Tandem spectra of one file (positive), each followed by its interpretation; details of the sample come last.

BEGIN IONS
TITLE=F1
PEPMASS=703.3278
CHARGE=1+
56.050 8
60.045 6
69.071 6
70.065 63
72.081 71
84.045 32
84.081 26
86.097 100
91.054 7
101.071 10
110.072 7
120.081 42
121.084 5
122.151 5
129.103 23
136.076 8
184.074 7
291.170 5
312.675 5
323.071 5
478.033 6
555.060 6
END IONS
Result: Fragments with one fitting formula: 136.076 C8H10NO+, 129.103 C6H13N2O+, 120.081 C8H10N+, 110.072 C5H8N3+, 101.071 C4H9N2O+, 91.054 C7H7+, 86.097 C5H12N+, 84.081 C5H10N+, 84.045 C4H6NO+, 72.081 C4H10N+, 70.065 C4H8N+, 69.071 C5H9+, 60.045 C2H6NO+, 56.050 C3H6N+. Eluted at 281 s.

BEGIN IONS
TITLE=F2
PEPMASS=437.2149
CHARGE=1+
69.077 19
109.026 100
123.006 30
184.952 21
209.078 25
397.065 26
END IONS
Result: Candidate ion formulas, none certain: C21H34NaO8+, score 0.16. Eluted at 289 s.

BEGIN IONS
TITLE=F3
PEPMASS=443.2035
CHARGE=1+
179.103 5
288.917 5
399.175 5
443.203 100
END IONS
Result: Best ion formula, uncertain: C23H32NaO7+. A better scan would help confirm this. Eluted at 294 s.

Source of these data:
Species: Mus musculus
Acquired on: Q Exactive
Preparation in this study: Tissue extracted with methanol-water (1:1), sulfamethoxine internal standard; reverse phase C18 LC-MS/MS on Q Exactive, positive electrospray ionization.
Sample metadata: extract: methanol-water (1:1); method: C18 reverse phase, positive ESI, Q Exactive; material: kidney; sex: female
Data set: ABX 3D Mouse Plates 17-21
